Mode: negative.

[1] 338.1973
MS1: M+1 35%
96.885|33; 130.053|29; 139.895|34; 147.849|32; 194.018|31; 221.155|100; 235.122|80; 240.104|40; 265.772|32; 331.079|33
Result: Best ion formula, uncertain: C18H28NO5-. Some main peaks are unassigned, so the spectrum may be mixed. Eluted at 378 s. Energy setting: 30.

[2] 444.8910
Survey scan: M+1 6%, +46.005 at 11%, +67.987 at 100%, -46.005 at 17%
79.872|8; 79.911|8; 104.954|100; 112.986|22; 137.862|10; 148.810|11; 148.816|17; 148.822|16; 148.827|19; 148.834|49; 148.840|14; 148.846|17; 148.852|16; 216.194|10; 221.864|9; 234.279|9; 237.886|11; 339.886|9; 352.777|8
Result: Reads as inorganic or metal-containing ion. Estimated probability 0.80. Eluted at 379 s. Energy setting: 30.

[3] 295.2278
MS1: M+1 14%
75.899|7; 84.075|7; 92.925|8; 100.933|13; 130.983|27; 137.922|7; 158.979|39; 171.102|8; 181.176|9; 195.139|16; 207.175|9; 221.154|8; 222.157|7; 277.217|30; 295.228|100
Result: The ion is C18H31O3-. Eluted at 380 s. Energy setting: 30.

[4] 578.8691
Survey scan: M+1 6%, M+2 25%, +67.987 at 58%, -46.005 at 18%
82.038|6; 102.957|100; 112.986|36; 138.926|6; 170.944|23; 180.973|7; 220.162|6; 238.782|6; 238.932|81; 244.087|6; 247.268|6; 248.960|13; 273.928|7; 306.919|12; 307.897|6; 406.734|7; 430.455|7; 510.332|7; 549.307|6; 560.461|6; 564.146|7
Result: Reads as inorganic or metal-containing ion. Estimated probability 0.80. Eluted at 380 s. Energy setting: 30.

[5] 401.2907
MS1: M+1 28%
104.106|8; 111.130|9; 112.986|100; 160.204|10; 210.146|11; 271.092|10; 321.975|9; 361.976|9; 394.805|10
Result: Best ion formula, uncertain: C22H41O6-. Some main peaks are unassigned, so the spectrum may be mixed. Eluted at 381 s. Energy setting: 30.

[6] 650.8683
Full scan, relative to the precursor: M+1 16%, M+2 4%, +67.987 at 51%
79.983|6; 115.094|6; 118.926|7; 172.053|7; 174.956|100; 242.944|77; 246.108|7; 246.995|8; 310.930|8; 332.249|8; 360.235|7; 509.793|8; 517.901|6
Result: Reads as inorganic or metal-containing ion. This scan alone may not settle the call. Estimated probability 0.78. Eluted at 382 s. Energy setting: 30.

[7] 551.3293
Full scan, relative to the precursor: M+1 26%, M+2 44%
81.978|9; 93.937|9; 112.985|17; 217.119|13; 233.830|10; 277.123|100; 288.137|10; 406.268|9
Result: Formula candidates: C25H51N4O5S2- (81% of fragment height). Eluted at 383 s. Energy setting: 30.

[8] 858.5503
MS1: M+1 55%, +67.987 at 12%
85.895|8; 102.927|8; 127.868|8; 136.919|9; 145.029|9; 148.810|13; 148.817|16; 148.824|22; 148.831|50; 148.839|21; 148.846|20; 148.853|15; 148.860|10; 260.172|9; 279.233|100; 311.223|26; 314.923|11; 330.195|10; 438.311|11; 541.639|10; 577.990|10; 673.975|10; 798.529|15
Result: Best ion formula, uncertain: C45H81NO12P-. Some main peaks are unassigned, so the spectrum may be mixed. Eluted at 383 s. Energy setting: 30.

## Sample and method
Sample origin: Helicoverpa armigera
Acquired on: Thermo Fusion Tribrid Orbitrap
Study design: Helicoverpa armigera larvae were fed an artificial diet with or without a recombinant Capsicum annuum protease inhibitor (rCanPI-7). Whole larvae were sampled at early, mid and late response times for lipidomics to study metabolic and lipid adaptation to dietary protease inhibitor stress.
This injection: method: negative mode; medium: artificial diet; material: whole larvae; treatment: artificial diet with rCanPI-7 protease inhibitor; time: mid response (12-24 h)
Dataset: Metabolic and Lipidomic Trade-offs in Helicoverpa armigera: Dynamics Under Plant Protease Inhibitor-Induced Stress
